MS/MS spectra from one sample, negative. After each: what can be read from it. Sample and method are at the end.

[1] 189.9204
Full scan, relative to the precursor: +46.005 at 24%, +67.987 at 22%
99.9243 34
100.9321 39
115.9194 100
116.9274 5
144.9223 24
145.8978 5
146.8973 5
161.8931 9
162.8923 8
Likely inorganic or metal-containing ion. Elutes at 475 s. CE 21.5.

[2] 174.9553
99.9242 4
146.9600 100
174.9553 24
Likely inorganic or metal-containing ion. Elutes at 475 s. CE 21.5.

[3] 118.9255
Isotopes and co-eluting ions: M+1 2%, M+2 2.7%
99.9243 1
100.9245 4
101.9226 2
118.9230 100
Likely inorganic or metal-containing ion. Elutes at 475 s. CE 21.5.

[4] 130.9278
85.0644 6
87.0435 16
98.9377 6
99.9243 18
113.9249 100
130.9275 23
Likely inorganic or metal-containing ion. Elutes at 475 s. CE 21.5.

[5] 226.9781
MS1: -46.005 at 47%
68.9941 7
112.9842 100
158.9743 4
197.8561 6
Likely inorganic or metal-containing ion. This scan alone may not settle the call. Elutes at 475 s. CE 21.5.

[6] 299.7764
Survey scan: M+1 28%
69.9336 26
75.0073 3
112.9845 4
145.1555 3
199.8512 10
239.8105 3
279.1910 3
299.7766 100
Likely inorganic or metal-containing ion. Elutes at 475 s. CE 21.5.

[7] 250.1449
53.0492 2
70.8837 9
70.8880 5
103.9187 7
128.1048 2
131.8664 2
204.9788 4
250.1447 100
Likely inorganic or metal-containing ion. This scan alone may not settle the call. Elutes at 475 s. CE 21.5.

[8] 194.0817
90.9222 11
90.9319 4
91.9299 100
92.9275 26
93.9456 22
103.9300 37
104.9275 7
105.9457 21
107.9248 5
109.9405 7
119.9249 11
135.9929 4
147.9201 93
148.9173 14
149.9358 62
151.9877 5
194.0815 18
Likely inorganic or metal-containing ion. The spectrum may be mixed. Elutes at 476 s. CE 21.5.

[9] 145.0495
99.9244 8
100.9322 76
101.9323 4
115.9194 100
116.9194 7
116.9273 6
Likely inorganic or metal-containing ion. The spectrum may be mixed. Elutes at 476 s. CE 21.5.

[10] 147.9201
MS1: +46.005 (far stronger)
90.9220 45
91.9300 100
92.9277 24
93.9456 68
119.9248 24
Likely inorganic or metal-containing ion. Elutes at 476 s. CE 21.5.

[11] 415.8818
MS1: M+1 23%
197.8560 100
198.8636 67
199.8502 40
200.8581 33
Likely inorganic or metal-containing ion. Elutes at 477 s. CE 21.5.

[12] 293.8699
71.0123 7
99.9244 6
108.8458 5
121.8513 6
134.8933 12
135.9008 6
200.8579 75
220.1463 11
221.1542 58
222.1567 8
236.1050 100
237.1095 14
Likely inorganic or metal-containing ion. The spectrum may be mixed. Elutes at 477 s. CE 21.5.

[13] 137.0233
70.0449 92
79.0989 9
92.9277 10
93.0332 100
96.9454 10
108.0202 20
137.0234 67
Mass differences fit CO2 to 93.0332. The spectrum may be mixed. Elutes at 477 s. CE 21.5.

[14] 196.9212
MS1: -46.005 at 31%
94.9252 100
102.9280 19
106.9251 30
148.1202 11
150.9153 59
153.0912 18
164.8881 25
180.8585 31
Likely inorganic or metal-containing ion. Elutes at 477 s. CE 21.5.

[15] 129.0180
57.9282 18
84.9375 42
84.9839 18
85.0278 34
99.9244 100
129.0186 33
Likely inorganic or metal-containing ion. The spectrum may be mixed. Elutes at 477 s. CE 21.5.

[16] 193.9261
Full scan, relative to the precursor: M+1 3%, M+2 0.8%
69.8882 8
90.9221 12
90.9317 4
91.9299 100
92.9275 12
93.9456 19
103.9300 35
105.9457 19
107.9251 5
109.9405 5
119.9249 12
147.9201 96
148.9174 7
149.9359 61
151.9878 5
Likely inorganic or metal-containing ion. Elutes at 478 s. CE 21.5.

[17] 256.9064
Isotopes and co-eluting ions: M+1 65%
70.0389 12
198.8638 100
Likely inorganic or metal-containing ion. This scan alone may not settle the call. Elutes at 478 s. CE 21.5.

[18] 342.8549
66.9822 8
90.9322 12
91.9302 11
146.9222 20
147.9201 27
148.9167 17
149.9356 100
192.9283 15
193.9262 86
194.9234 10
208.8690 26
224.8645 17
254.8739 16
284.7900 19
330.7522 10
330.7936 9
Likely inorganic or metal-containing ion. Elutes at 478 s. CE 21.5.

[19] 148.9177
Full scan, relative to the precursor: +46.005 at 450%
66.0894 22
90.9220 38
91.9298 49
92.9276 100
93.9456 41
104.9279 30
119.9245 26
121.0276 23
Likely inorganic or metal-containing ion. Elutes at 478 s. CE 21.5.

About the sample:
Organism or sample type: Solanum lycopersicum
Instrument: Thermo Q Exactive Plus Orbitrap
Sample metadata: treatment: control (no waterlogging); extract: isopropanol/chloroform/methanol lipid extraction; strain: Moneymaker; method: C30 reversed phase, negative mode; material: roots; chromatography: Reversed phase; Thermo Accucore C30 (150 x 2.1mm,2.6um)
Study: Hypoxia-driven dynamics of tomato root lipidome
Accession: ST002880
